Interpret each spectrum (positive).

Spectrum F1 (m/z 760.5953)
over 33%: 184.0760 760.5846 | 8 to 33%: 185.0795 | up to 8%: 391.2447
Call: Tentatively the lipid SM 36:3;O3 (C41H79N2O7P, [M+NH4]+). A better scan would help confirm this. Confidence 0.56. Elutes at 393 s.
Peaks: 184.0760 C12H10NO+

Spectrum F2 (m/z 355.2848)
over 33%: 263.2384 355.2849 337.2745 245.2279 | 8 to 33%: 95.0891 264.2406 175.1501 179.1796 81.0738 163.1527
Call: Probably MG 18:2, C21H38O4, as [M+H]+. Confidence 0.88. Elutes at 401 s.
Peaks: 179.1796 C13H23+; 245.2279 C18H29+; 263.2384 C18H31O+ loss of C3H8O3; 337.2745 C21H37O3+ loss of H2O; 355.2849 C21H39O4+ (precursor)

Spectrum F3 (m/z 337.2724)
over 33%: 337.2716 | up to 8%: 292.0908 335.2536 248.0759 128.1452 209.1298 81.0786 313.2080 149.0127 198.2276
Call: Best ion formula, uncertain: C21H37O3+. A better scan would help confirm this. Elutes at 394 s.

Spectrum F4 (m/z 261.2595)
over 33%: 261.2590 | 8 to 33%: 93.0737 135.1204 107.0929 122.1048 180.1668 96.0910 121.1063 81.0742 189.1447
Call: The ion is C19H33+. A better scan would help confirm this. Much of the strong signal is not assigned to this ion. Elutes at 396 s.

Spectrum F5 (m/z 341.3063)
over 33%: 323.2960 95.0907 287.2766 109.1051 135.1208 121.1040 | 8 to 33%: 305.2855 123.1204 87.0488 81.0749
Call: Best ion formula, uncertain: C21H41O3+. Much of the strong signal is not assigned to this ion. Elutes at 393 s.

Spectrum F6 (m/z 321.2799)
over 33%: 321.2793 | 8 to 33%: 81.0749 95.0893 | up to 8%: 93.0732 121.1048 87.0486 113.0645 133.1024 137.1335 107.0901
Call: The ion is C21H37O2+. Elutes at 399 s.

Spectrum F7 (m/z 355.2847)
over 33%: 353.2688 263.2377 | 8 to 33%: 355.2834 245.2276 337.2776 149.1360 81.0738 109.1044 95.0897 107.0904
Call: The ion is C21H39O4+. A better scan would help confirm this. Elutes at 405 s.

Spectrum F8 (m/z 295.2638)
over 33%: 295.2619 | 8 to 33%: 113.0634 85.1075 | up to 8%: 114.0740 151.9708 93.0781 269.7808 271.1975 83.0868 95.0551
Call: The ion is C19H35O2+. A better scan would help confirm this. Elutes at 402 s.

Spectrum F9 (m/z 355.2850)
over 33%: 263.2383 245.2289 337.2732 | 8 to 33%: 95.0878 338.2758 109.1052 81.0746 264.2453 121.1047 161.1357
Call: The ion is C21H39O4+. A better scan would help confirm this. Elutes at 400 s.

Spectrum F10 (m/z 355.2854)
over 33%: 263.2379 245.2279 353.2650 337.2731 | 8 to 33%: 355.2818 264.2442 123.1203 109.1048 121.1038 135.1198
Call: Probably MG 18:2, C21H38O4, as [M+H]+. Confidence 0.88. Elutes at 404 s.
Peaks: 245.2279 C18H29+; 263.2379 C18H31O+ loss of C3H8O3; 337.2731 C21H37O3+ loss of H2O; 355.2818 C21H39O4+ (precursor)

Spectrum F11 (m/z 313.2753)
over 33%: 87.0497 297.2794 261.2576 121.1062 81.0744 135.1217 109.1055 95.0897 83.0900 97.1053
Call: Best ion formula, uncertain: C19H37O3+. Much of the strong signal is not assigned to this ion. Elutes at 396 s.

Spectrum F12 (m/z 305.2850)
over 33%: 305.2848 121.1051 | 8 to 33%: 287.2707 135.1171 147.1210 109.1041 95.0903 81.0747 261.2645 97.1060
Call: Best ion formula, uncertain: C21H37O+. Elutes at 393 s.

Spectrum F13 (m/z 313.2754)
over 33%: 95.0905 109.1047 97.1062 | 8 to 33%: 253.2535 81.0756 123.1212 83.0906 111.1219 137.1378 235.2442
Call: Best ion formula, uncertain: C19H37O3+. A better scan would help confirm this. Much of the strong signal is not assigned to this ion. Elutes at 406 s.

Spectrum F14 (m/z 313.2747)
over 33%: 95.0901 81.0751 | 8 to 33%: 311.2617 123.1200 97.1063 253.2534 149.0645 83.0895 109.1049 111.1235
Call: Best ion formula, uncertain: C19H37O3+. Much of the strong signal is not assigned to this ion. Elutes at 405 s.

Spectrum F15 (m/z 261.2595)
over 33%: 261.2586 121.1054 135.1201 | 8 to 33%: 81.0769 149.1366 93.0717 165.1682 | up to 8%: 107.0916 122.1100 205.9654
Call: The ion is C19H33+. A better scan would help confirm this. Much of the strong signal is not assigned to this ion. Elutes at 395 s.

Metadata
Species: Homo sapiens
MS platform: impact
This injection: extract: ethanol-water (9:1); clinical group: healthy; method: C18 reverse phase, ESI positive, Maxis Impact HD; material: feces; time: day 0
Project: Malawi Legume Study
Keywords: Stool, metabolomics
Repository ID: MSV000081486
